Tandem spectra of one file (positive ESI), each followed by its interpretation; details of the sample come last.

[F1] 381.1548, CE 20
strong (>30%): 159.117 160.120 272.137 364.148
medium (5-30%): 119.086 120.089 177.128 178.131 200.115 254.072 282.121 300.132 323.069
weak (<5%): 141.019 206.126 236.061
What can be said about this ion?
The ion is C19H25O8+. This scan alone may not settle the call. Some main peaks are unassigned, so the spectrum may be mixed.

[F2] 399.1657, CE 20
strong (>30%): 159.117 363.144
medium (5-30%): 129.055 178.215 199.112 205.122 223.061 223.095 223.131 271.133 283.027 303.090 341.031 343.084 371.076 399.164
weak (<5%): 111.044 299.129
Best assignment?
C19H27O9+; most likely C19H26O9 as [M+H]+. No structure assigned. Confidence 0.88.
Assigned peaks: 399.164 = C19H27O9+ (precursor) | 363.144 = C19H23O7+ loss of 2 H2O | 299.129 = C18H19O4+ loss of CH8O5 | 271.133 = C17H19O3+ loss of C2H8O6 | 223.061 = C11H11O5+ loss of C8H16O4 | 205.122 = C13H17O2+ loss of C6H10O7 | 199.112 = C14H15O+ | 159.117 = C12H15+ | 129.055 = C6H9O3+ | 111.044 = C6H7O2+

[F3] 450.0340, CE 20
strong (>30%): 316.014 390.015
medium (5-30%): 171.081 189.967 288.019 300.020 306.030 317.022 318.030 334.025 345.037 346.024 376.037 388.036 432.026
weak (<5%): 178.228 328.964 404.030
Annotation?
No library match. Candidate ion formulas, none certain: C12H18N3NaO10PS+ (94% of fragment height).

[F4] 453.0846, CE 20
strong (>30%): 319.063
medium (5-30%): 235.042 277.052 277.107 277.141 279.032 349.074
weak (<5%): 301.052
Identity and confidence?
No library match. Candidate ion formulas, none certain: C18H24NaO8P2+ (78% of fragment height). Precursor loses C6H8O6 to 277.052.

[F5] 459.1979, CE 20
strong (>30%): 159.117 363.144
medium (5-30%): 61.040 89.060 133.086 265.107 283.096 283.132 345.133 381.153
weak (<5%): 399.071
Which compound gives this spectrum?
Ion formula probably C20H31N2O10+. This scan alone may not settle the call. Confidence 0.70.
Assigned peaks: 363.144 = C19H23O7+ loss of CH8N2O3 | 345.133 = C19H21O6+ loss of CH10N2O4 | 265.107 = C14H17O5+ loss of C6H14N2O5 | 159.117 = C12H15+ | 133.086 = C6H13O3+ | 89.060 = C4H9O2+

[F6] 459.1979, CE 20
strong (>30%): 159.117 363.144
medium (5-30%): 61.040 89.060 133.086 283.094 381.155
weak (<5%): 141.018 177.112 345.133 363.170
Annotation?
Ion formula probably C20H31N2O10+. This scan alone may not settle the call. Confidence 0.70.
Assigned peaks: 381.155 = C19H25O8+ loss of CH6N2O2 | 363.144 = C19H23O7+ loss of CH8N2O3 | 345.133 = C19H21O6+ loss of CH10N2O4 | 177.112 = C8H17O4+ | 159.117 = C12H15+ | 141.018 = C6H5O4+ | 133.086 = C6H13O3+ | 89.060 = C4H9O2+

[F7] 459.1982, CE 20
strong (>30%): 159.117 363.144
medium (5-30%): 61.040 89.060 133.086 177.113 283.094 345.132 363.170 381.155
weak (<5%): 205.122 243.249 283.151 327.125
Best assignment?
Ion formula probably C20H31N2O10+. This scan alone may not settle the call. Confidence 0.70.
Assigned peaks: 381.155 = C19H25O8+ loss of CH6N2O2 | 363.144 = C19H23O7+ loss of CH8N2O3 | 283.151 = C10H23N2O7+ loss of C10H8O3 | 205.122 = C13H17O2+ | 177.113 = C8H17O4+ | 159.117 = C12H15+ | 133.086 = C6H13O3+ | 89.060 = C4H9O2+

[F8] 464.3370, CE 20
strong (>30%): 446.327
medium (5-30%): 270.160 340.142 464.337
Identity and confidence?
C27H46NO5+; most likely C27H45NO5 as [M+H]+. No structure assigned. Likely class: Steroids and steroid derivatives. Confidence 0.74.
Assigned peaks: 464.337 = C27H46NO5+ (precursor) | 446.327 = C27H44NO4+ loss of H2O
Chance of each structure for C27H45NO5 [M+H]+: CC1CCC2N(C1)CC1C(C(O)CC3(O)C1CC1C3CC(O)C3CC(O)CCC31C)C2(C)O (0.28) | other (0.72)

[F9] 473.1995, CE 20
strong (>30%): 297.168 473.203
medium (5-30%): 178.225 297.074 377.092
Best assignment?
Ion formula probably C20H34NaO11+. This scan alone may not settle the call. Confidence 0.90.
Assigned peaks: 473.203 = C20H34NaO11+ (precursor) | 297.168 = C14H26NaO5+ loss of C6H8O6

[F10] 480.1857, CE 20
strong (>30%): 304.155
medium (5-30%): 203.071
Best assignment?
Ion formula probably C23H30NO10+. Confidence 0.64.
Assigned peaks: 304.155 = C17H22NO4+ loss of C6H8O6 | 203.071 = C12H11O3+

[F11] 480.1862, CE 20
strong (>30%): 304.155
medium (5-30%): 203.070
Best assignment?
Ion formula probably C23H30NO10+. Confidence 0.64.
Assigned peaks: 304.155 = C17H22NO4+ loss of C6H8O6 | 203.070 = C12H11O3+

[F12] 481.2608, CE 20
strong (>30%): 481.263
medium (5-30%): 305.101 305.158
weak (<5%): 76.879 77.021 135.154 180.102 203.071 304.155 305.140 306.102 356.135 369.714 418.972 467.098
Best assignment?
Ion formula probably C20H42NaO11+. This ion alone may not settle the call.

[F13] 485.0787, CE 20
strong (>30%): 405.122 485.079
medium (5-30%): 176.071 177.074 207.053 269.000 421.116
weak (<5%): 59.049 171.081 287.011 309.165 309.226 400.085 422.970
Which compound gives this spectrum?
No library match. Candidate ion formulas, none certain: C21H22KN2O7S+ (68% of fragment height); C20H22ClN2O8S+ (68% of fragment height). Precursor loses SO3 to 405.122. By mass alone: 59.049 C3H7O+.

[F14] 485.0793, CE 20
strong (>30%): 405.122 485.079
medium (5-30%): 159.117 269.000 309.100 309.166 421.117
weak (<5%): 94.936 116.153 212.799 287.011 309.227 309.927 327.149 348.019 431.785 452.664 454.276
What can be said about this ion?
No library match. No formula scored well. Precursor loses SO3 to 405.122. By mass alone: 159.117 C12H15+.

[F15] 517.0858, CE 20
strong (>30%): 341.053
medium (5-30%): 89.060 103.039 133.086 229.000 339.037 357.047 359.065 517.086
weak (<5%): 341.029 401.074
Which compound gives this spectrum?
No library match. No formula scored well. Precursor loses C6H8O6 to 341.053. By mass alone: 133.086 C6H13O3+, 103.039 C4H7O3+, 89.060 C4H9O2+.

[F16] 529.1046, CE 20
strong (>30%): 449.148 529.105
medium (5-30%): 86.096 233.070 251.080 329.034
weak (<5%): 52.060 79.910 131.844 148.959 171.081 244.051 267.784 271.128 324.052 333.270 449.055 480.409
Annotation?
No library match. No formula scored well. Precursor loses SO3 to 449.148. By mass alone: 86.096 C5H12N+.

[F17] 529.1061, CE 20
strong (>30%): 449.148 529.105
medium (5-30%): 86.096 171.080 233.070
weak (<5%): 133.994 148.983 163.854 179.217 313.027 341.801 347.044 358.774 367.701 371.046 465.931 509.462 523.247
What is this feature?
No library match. No formula scored well. By mass alone: 171.080 C12H11O+, 86.096 C5H12N+.

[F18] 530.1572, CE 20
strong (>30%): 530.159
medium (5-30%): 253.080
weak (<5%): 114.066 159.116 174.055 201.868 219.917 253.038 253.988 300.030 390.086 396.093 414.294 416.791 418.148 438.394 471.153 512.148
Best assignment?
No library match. No formula scored well. Precursor loses H2O to 512.148. By mass alone: 114.066 C4H8N3O+.

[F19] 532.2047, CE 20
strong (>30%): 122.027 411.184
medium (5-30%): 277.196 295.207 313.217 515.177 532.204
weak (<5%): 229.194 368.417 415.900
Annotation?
Ion formula probably C24H38NO8S2+. Confidence 0.62.
Assigned peaks: 532.204 = C24H38NO8S2+ (precursor) | 515.177 = C24H35O8S2+ loss of NH3 | 411.184 = C21H31O6S+ loss of C3H7NO2S | 313.217 = C21H29O2+ | 295.207 = C21H27O+ | 277.196 = C21H25+ | 122.027 = C3H8NO2S+

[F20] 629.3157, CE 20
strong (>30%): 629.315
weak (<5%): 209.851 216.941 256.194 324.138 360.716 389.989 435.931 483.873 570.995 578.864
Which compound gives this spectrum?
Ion formula probably C26H54KO14+. This ion alone may not settle the call.

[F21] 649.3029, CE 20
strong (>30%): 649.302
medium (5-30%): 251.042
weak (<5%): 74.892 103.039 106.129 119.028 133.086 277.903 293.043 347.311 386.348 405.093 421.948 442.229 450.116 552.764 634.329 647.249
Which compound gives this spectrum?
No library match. No formula scored well. By mass alone: 133.086 C6H13O3+, 103.039 C4H7O3+.

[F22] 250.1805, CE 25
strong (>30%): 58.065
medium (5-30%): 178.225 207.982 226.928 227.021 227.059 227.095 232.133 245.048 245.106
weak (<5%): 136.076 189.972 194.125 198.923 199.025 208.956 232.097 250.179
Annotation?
C15H24NO2+; most likely C15H23NO2 as [M+H]+. No structure assigned. Confidence 0.80.
Assigned peaks: 250.179 = C15H24NO2+ (precursor) | 136.076 = C8H10NO+ loss of C7H14O | 58.065 = C3H8N+ loss of C12H16O2
Chance of each structure for C15H23NO2 [M+H]+: N,O-Desmethyltramadol, CN(C)CC1CCCCC1(O)c1cccc(O)c1 (0.43) | COc1cccc(C2(O)CCCC2CN(C)C)c1 (0.03) | other (0.54)

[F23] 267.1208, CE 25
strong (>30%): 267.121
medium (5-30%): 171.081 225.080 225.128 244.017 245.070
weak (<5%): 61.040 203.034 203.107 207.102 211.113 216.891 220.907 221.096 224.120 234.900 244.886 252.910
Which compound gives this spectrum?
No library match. No formula scored well.

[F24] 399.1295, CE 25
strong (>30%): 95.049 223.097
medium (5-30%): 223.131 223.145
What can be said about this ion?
C18H23O10+; most likely C18H22O10 as [M+H]+. No structure assigned. Confidence 0.71.
Assigned peaks: 223.097 = C12H15O4+ loss of C6H8O6 | 95.049 = C6H7O+

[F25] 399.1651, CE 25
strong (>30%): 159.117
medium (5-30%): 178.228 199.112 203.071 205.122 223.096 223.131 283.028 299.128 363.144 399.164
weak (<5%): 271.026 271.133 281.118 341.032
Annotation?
C19H27O9+; most likely C19H26O9 as [M+H]+. No structure assigned. Confidence 0.88.
Assigned peaks: 399.164 = C19H27O9+ (precursor) | 363.144 = C19H23O7+ loss of 2 H2O | 299.128 = C18H19O4+ loss of CH8O5 | 281.118 = C18H17O3+ loss of CH10O6 | 271.133 = C17H19O3+ loss of C2H8O6 | 205.122 = C13H17O2+ loss of C6H10O7 | 203.071 = C12H11O3+ loss of C7H16O6 | 199.112 = C14H15O+ | 159.117 = C12H15+

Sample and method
Study organism: Homo sapiens
Dataset: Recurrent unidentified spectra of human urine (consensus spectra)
